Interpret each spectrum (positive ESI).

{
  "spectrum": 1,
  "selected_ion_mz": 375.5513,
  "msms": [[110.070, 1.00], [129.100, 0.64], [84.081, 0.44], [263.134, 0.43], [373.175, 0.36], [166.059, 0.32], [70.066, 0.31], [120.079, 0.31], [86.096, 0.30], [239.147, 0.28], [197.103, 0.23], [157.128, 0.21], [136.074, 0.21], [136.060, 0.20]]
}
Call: Low-mass fragments fit 86.096 C5H12N+, 84.081 C5H10N+, 70.066 C4H8N+. Commonly read as 86.096 (leucine or isoleucine immonium), 84.081 (lysine or pipecolate immonium), 70.066 (proline immonium), though other structures fit. Retention time: 3.3 min.

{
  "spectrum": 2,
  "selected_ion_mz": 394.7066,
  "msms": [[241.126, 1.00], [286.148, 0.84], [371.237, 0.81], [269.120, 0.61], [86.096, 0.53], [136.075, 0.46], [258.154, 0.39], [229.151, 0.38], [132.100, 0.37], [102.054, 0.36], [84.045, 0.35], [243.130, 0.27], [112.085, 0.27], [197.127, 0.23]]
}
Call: Low-mass fragments fit 102.054 C4H8NO2+, 86.096 C5H12N+, 84.045 C4H6NO+. Commonly read as 86.096 (leucine or isoleucine immonium), 84.045 (glutamate or glutamine fragment), though other structures fit. Retention time: 3.4 min.

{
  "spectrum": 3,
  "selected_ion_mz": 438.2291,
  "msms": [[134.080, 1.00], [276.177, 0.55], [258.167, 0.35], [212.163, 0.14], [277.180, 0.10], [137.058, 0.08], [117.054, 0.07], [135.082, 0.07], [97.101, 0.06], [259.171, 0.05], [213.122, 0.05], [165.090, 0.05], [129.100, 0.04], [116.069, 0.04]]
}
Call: Best ion formula, uncertain: C19H36NO10+. Retention time: 3.0 min.
Peaks: 97.101: C7H13+; 116.069: C5H10NO2+; 117.054: C5H9O3+; 134.080: C5H12NO3+; 137.058: C8H9O2+; 165.090: C10H13O2+; 212.163: C12H22NO2+; 258.167: C13H24NO4+; 276.177: C13H26NO5+

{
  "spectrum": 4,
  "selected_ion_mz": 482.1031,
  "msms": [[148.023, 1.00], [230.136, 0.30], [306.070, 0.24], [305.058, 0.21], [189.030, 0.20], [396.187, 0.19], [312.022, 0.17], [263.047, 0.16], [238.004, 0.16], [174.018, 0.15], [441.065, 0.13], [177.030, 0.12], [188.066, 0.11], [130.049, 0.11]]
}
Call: Neutral losses: C6H8O6 to 306.070. Retention time: 3.4 min.

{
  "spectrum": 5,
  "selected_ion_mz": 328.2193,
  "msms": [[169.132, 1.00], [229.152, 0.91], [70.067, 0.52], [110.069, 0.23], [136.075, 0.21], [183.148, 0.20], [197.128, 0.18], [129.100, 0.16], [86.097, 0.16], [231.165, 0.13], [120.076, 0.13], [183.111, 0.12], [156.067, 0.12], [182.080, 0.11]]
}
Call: Ion C16H30N3O4+, likely [M+H]+ of C16H29N3O4; structure open. Retention time: 3.1 min.
Peaks: 86.097: C5H12N+; 120.076: C3H10N3O2+; 136.075: C8H10NO+; 169.132: C9H17N2O+; 182.080: C9H12NO3+; 183.111: C9H15N2O2+; 183.148: C10H19N2O+; 197.128: C10H17N2O2+; 229.152: C11H21N2O3+ (C5H9NO lost)
Ranked candidates for C16H29N3O4 [M+H]+: Diprotin B, CC(C)CC(NC(=O)C1CCCN1C(=O)C(N)C(C)C)C(=O)O (0.22); CCC(C)C(NC(=O)C1CCCN1C(=O)C(N)C(C)C)C(=O)O (0.20); Pro-Val-Ile, CCC(C)C(NC(=O)C(NC(=O)C1CCCN1)C(C)C)C(=O)O (0.04); Ile-Pro-Val, CCC(C)C(N)C(=O)N1CCCC1C(=O)NC(C(=O)O)C(C)C (0.03); something else (0.51)

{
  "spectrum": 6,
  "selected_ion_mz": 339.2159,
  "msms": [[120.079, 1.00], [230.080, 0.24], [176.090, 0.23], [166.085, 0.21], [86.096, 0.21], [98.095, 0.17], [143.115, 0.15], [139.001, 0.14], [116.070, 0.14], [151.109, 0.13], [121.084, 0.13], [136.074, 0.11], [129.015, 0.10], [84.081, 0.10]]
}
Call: Low-mass fragments fit 116.070 C5H10NO2+, 98.095 C6H12N+, 86.096 C5H12N+, 84.081 C5H10N+. Commonly read as 86.096 (leucine or isoleucine immonium), though other structures fit. Retention time: 3.3 min.

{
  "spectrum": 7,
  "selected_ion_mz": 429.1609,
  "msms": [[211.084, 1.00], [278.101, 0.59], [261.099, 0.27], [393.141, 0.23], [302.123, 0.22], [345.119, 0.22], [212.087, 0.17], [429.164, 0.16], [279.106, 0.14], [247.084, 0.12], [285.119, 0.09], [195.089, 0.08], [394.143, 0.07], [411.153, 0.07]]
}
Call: Neutral losses: 2 H2O to 393.141. Formula candidates: C22H25N2O7+ (96% of fragment height). Retention time: 3.2 min.

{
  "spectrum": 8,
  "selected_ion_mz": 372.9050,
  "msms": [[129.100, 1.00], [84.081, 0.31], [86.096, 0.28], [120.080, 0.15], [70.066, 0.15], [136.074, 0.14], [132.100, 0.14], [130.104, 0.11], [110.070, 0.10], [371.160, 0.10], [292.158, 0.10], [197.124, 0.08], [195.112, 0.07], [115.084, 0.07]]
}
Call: Low-mass fragments fit 115.084 C5H11N2O+, 86.096 C5H12N+, 84.081 C5H10N+, 70.066 C4H8N+. Commonly read as 86.096 (leucine or isoleucine immonium), 84.081 (lysine or pipecolate immonium), 70.066 (proline immonium), though other structures fit. Retention time: 3.4 min.

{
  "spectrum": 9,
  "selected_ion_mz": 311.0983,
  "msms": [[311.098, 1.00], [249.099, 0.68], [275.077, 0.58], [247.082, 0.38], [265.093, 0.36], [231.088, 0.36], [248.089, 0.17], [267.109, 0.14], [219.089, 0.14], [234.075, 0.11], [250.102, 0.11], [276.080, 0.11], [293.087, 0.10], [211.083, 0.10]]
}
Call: Ion C17H15N2O4+, likely [M+H]+ of C17H14N2O4; structure open. Retention time: 3.6 min.
Peaks: 219.089: C15H11N2+ (C2H4O4 lost); 234.075: C12H12NO4+ (C5H3N lost); 265.093: C16H13N2O2+ (CH2O2 lost); 267.109: C16H15N2O2+ (CO2 lost); 275.077: C17H11N2O2+ (2 H2O lost); 293.087: C17H13N2O3+ (H2O lost); 311.098: C17H15N2O4+ (precursor)

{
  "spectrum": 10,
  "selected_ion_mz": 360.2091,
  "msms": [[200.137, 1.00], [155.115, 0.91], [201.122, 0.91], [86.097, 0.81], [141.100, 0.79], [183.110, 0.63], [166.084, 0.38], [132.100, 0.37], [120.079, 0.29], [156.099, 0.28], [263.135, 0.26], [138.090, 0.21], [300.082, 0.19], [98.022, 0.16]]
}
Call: Ion C16H30N3O6+, likely [M+H]+ of C16H29N3O6; structure open. Class: Polypeptides. Retention time: 3.5 min.
Peaks: 86.097: C5H12N+; 98.022: C4H4NO2+; 120.079: C8H10N+; 132.100: C6H14NO2+; 138.090: C8H12NO+; 141.100: C7H13N2O+; 156.099: C8H14NO2+; 166.084: C9H12NO2+; 183.110: C9H15N2O2+; 200.137: C9H18N3O2+; 201.122: C9H17N2O3+
Ranked candidates for C16H29N3O6 [M+H]+: Asp-Leu-Leu, CC(C)CC(NC(=O)C(CC(C)C)NC(=O)C(N)CC(=O)O)C(=O)O (0.06); Asp-Ile-Leu, CCC(C)C(NC(=O)C(N)CC(=O)O)C(=O)NC(CC(C)C)C(=O)O (0.04); Asp-Ile-Ile, CCC(C)C(NC(=O)C(NC(=O)C(N)CC(=O)O)C(C)CC)C(=O)O (0.04); Asp-Leu-Ile, CCC(C)C(NC(=O)C(CC(C)C)NC(=O)C(N)CC(=O)O)C(=O)O (0.03); something else (0.83)

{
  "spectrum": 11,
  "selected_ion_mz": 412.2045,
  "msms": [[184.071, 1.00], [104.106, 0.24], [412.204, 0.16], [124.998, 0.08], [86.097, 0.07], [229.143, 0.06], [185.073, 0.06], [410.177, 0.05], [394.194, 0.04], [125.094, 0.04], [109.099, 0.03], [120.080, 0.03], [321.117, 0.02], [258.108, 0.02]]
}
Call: A weak lead: LPC 9:1;O, C17H34NO8P, [M+H]+. Retention time: 3.5 min.
Peaks: 86.097: C5H12N+; 104.106: C5H14NO+; 124.998: C2H6O4P+; 184.071: C5H15NO4P+; 229.143: C12H21O4+; 412.204: C17H35NO8P+ (precursor)

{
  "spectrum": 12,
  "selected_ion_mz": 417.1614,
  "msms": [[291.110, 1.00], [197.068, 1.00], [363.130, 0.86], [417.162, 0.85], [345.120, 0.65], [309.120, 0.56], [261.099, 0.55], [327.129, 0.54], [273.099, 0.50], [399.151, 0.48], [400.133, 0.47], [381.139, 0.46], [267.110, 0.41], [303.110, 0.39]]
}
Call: Neutral losses: NH3 to 400.133, H2O to 399.151, 2 H2O to 381.139, 3 H2O to 363.130. Formula candidates: C21H25N2O7+ (96% of fragment height); C16H25N4O9+ (100% of fragment height); C19H26N2NaO7+ (100% of fragment height). Top candidate: [M+H]+ of C21H24N2O7. Assuming C21H25N2O7+: peaks explained: 400.133 C21H22NO7+, 399.151 C21H23N2O6+, 381.139 C21H21N2O5+, 345.120 C21H17N2O3+, 303.110 C19H15N2O2+, 291.110 C18H15N2O2+, 273.099 C18H13N2O+, 267.110 C16H15N2O2+, 197.068 C12H9N2O+. Retention time: 3.1 min.

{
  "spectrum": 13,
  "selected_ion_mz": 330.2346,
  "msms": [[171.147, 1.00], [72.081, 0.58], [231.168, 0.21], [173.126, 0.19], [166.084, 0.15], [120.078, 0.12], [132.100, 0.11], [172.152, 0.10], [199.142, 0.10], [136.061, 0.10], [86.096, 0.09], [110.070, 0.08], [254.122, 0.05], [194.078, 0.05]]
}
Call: Best ion formula, uncertain: C16H32N3O4+. This spectrum alone may not be enough to confirm it. Retention time: 3.3 min.
Peaks: 72.081: C4H10N+; 86.096: C5H12N+; 110.070: C5H8N3+; 132.100: C6H14NO2+; 136.061: C4H10NO4+; 166.084: C9H12NO2+; 171.147: C9H19N2O+; 173.126: C8H17N2O2+; 199.142: C10H19N2O2+; 231.168: C11H23N2O3+ (C5H9NO lost)

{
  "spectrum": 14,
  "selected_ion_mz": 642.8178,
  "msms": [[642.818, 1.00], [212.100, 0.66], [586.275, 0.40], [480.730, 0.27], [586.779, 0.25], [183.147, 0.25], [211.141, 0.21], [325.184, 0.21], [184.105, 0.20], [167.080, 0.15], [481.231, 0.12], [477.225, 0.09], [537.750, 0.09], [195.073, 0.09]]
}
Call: Unknown. Retention time: 3.4 min.

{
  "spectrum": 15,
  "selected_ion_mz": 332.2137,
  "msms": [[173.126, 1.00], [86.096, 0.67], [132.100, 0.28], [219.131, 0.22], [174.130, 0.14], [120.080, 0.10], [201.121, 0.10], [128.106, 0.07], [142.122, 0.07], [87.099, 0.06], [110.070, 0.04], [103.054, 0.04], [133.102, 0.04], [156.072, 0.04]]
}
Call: Best ion formula, uncertain: C15H30N3O5+. This spectrum alone may not be enough to confirm it. Retention time: 3.5 min.
Peaks: 86.096: C5H12N+; 103.054: C8H7+; 110.070: C5H8N3+; 120.080: C8H10N+; 128.106: C7H14NO+; 132.100: C6H14NO2+; 142.122: C8H16NO+; 173.126: C8H17N2O2+; 201.121: C9H17N2O3+; 219.131: C9H19N2O4+

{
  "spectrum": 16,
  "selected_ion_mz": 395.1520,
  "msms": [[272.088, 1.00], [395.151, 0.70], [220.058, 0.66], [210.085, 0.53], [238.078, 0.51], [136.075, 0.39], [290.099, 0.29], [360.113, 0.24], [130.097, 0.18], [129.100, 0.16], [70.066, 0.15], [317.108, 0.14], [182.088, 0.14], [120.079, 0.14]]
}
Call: Neutral losses: H2O + NH3 to 360.113, C6H6 to 317.108. Low-mass fragments fit 70.066 C4H8N+. Retention time: 3.1 min.

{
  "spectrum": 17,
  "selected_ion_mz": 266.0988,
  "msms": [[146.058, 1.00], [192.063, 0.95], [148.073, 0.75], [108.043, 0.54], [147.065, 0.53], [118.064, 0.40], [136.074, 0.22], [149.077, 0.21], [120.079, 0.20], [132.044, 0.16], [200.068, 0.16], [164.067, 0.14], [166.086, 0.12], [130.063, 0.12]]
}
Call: Ion C13H16NO5+, likely [M+H]+ of C13H15NO5; structure open. Retention time: 3.4 min.
Peaks: 108.043: C6H6NO+; 118.064: C8H8N+; 120.079: C8H10N+; 130.063: C9H8N+; 132.044: C8H6NO+; 136.074: C8H10NO+; 146.058: C9H8NO+; 147.065: C6H11O4+; 148.073: C9H10NO+; 166.086: C9H12NO2+; 192.063: C10H10NO3+ (C3H6O2 lost); 200.068: C12H10NO2+ (CH6O3 lost)

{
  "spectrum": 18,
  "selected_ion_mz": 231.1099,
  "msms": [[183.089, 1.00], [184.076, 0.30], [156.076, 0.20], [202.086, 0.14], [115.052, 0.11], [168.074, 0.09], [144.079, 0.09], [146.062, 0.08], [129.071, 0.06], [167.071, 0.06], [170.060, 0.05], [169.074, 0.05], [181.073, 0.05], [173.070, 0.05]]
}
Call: Formula candidates: C13H15N2O2+ (79% of fragment height). Retention time: 3.1 min.

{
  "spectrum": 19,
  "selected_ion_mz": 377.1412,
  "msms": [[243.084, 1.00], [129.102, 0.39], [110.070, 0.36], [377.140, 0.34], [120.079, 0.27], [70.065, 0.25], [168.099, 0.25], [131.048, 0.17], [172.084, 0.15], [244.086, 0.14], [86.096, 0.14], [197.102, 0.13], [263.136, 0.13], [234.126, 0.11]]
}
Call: [M+H]+ of C17H20N4O6; best candidate, uncertain: Riboflavin, Cc1cc2nc3c(=O)[nH]c(=O)nc-3n(CC(O)C(O)C(O)CO)c2cc1C. Class: Pteridines and derivatives. Retention time: 3.3 min.
Peaks: 70.065: C4H8N+; 86.096: C5H12N+; 110.070: C5H8N3+; 120.079: C8H10N+; 129.102: C6H13N2O+; 131.048: C9H7O+; 168.099: C4H14N3O4+; 377.140: C17H21N4O6+ (precursor)
Ranked candidates for C17H20N4O6 [M+H]+: Riboflavin, Cc1cc2nc3c(=O)[nH]c(=O)nc-3n(CC(O)C(O)C(O)CO)c2cc1C (0.66); Cc1cc2nc3[nH]c(=O)n(CC(O)C(O)C(O)CO)c(=O)c3nc2cc1C (0.07); Cc1cc2nc(-c3nnco3)c(=O)n(CC(O)C(O)C(O)CO)c2cc1C (0.05); Cc1cccc2c1nc1c(=O)n(C)c(=O)nc-1n2CC(O)C(O)C(O)CO (0.05); Cc1cc2nc3c(=O)[nH]c(=O)[nH]c3nc2cc1CCC(O)C(O)C(O)CO (0.04); something else (0.13)

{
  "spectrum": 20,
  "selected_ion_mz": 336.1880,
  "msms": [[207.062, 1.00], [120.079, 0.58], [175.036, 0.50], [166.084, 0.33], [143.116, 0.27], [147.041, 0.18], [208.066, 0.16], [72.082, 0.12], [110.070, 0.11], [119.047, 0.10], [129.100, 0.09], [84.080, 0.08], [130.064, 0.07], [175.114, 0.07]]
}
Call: Ion C17H26N3O4+, likely [M+H]+ of C17H25N3O4; structure open. Retention time: 3.3 min.
Peaks: 72.082: C4H10N+; 84.080: C5H10N+; 110.070: C5H8N3+; 120.079: C8H10N+; 130.064: C9H8N+; 143.116: C7H15N2O+; 147.041: C4H7N2O4+; 166.084: C9H12NO2+
Ranked candidates for C17H25N3O4 [M+H]+: COc1cc(C=CC(=O)N2CCN(CCN)CC2)cc(OC)c1O (0.15); COc1cc(C=CC(=O)NCCCCN=C(C)N)cc(OC)c1O (in silico) (0.05); something else (0.80)

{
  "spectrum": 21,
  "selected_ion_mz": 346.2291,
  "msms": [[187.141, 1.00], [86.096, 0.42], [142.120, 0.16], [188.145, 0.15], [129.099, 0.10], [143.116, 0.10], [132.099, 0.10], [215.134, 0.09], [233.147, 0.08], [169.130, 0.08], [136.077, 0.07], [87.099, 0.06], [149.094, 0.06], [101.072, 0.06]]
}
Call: [M+H]+ of C16H31N3O5; a weak lead is Thr-Leu-Ile, CCC(C)C(NC(=O)C(CC(C)C)NC(=O)C(N)C(C)O)C(=O)O or something close to it. Class: Polypeptides. Retention time: 3.5 min.
Peaks: 86.096: C5H12N+; 101.072: C4H9N2O+; 142.120: C8H16NO+; 143.116: C7H15N2O+; 187.141: C9H19N2O2+; 233.147: C10H21N2O4+
Ranked candidates for C16H31N3O5 [M+H]+: Thr-Ile-Leu, CCC(C)C(NC(=O)C(N)C(C)O)C(=O)NC(CC(C)C)C(=O)O (0.10); Thr-Ile-Ile, CCC(C)C(NC(=O)C(NC(=O)C(N)C(C)O)C(C)CC)C(=O)O (0.08); Thr-Leu-Ile, CCC(C)C(NC(=O)C(CC(C)C)NC(=O)C(N)C(C)O)C(=O)O (0.05); Thr-Leu-Leu, CC(C)CC(NC(=O)C(CC(C)C)NC(=O)C(N)C(C)O)C(=O)O (0.04); something else (0.73)

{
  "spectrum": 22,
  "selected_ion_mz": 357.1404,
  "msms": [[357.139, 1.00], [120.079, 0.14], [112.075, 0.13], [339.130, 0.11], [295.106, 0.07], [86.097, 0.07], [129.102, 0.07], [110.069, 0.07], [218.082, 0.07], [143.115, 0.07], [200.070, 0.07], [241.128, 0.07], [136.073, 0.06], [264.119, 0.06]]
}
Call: Best ion formula, uncertain: C17H22N2NaO5+. Another ion of the same compound would help confirm this. Retention time: 3.3 min.
Peaks: 86.097: C5H12N+; 112.075: C6H10NO+; 129.102: C6H13N2O+; 136.073: C6H11NNaO+; 143.115: C7H15N2O+; 200.070: C12H10NO2+; 218.082: C12H12NO3+; 241.128: C13H18N2NaO+; 339.130: C17H20N2NaO4+ (H2O lost); 357.139: C17H22N2NaO5+ (precursor)

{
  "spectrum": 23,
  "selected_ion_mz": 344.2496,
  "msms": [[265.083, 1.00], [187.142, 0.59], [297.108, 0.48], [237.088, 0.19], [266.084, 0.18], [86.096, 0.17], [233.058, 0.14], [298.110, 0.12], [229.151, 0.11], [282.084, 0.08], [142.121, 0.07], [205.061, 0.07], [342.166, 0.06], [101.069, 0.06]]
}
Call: Composition C17H34N3O4+; not identified further. A better scan would help confirm this. Some main peaks are unassigned, so the spectrum may be mixed. Retention time: 3.5 min.

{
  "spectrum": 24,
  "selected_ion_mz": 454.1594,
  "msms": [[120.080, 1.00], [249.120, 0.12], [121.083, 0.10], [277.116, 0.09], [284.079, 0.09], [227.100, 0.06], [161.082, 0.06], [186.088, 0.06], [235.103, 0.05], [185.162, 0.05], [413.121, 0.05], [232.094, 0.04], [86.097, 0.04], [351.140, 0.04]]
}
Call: Ion C20H28N3O7S+, likely [M+H]+ of C20H27N3O7S; structure open. Retention time: 3.0 min.
Peaks: 86.097: C5H12N+; 120.080: C8H10N+; 161.082: C7H13O4+; 185.162: C10H21N2O+; 227.100: C10H15N2O4+; 249.120: C13H17N2O3+; 277.116: C14H17N2O4+; 284.079: C9H18NO7S+
Ranked candidates for C20H27N3O7S [M+H]+: C=CC[S+]([O-])CC(NC(=O)C(Cc1ccccc1)NC(=O)CCC(N)C(=O)O)C(=O)O (in silico) (0.16); something else (0.84)

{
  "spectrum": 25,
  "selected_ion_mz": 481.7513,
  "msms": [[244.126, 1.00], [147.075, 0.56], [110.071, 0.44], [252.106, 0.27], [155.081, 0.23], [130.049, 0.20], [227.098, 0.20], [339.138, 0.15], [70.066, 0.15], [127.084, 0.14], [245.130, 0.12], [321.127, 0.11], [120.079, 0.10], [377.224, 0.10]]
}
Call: Low-mass fragments fit 70.066 C4H8N+. Retention time: 3.2 min.

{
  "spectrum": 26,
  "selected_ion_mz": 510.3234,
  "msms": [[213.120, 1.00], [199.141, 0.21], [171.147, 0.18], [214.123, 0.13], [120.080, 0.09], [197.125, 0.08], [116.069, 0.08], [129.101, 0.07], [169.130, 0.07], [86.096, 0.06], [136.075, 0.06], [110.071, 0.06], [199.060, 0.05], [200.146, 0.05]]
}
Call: Likely CC(C)C(N)C(=O)NC(C(=O)NC(C(=O)N1CCCC1C(=O)N1CCCC1C(=O)O)C(C)C)C(C)C or a close isomer (C25H43N5O6, [M+H]+). Class: Polypeptides. Retention time: 3.3 min.
Peaks: 86.096: C5H12N+; 110.071: C5H8N3+; 120.080: C8H10N+; 129.101: C6H13N2O+; 136.075: C8H10NO+; 171.147: C9H19N2O+; 197.125: C5H17N4O4+
Ranked candidates for C25H43N5O6 [M+H]+: CC(C)C(N)C(=O)NC(C(=O)NC(C(=O)N1CCCC1C(=O)N1CCCC1C(=O)O)C(C)C)C(C)C (0.74); something else (0.26)

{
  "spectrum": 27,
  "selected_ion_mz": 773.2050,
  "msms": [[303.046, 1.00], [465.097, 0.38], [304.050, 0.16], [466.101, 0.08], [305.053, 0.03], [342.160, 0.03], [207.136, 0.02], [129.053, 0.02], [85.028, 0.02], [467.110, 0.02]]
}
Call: [M+H]+ of C33H40O21; a weak lead is CC1OC(OCC2OC(Oc3cc(O)c4c(=O)c(OC5OC(CO)C(O)C(O)C5O)c(-c5ccc(O)c(O)c5)oc4c3)C(O)C(O)C2O)C(O)C(O)C1O or something close to it. Class: Flavonoids. Retention time: 3.2 min.
Peaks: 303.046: C15H11O7+; 465.097: C21H21O12+

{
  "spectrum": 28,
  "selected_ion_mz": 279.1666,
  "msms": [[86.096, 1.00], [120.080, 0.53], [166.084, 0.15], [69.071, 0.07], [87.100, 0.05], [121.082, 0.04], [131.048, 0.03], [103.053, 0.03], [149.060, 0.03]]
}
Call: Likely H-Ile-Phe, CCC(C)C(N)C(=O)NC(Cc1ccccc1)C(=O)O or a close isomer (C15H22N2O3, [M+H]+). Class: Carboxylic acids and derivatives. Retention time: 3.3 min.
Peaks: 86.096: C5H12N+; 120.080: C8H10N+; 166.084: C9H12NO2+
Ranked candidates for C15H22N2O3 [M+H]+: H-Ile-Phe, CCC(C)C(N)C(=O)NC(Cc1ccccc1)C(=O)O (0.35); H-Leu-Phe-OH, CC(C)CC(N)C(=O)NC(Cc1ccccc1)C(=O)O (0.22); something else (0.43)

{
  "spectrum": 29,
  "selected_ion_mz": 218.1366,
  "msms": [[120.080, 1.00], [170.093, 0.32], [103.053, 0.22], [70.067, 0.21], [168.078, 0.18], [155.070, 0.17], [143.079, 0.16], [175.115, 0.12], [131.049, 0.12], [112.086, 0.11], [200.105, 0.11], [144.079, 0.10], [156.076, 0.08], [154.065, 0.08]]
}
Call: Formula candidates: C10H20NO4+ (62% of fragment height). Retention time: 3.3 min.

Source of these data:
Source given for the study: food metagenome
MS platform: maXis
Preparation in this study: Standard ethanol extraction of food; C18 reversed-phase UHPLC, Bruker maXis Impact, positive polarity LC-MS/MS.
Extract: ethanol
Method: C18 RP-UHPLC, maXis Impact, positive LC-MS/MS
Material: Peanut_butter
Study: GFOP - Food - Plate13 complex
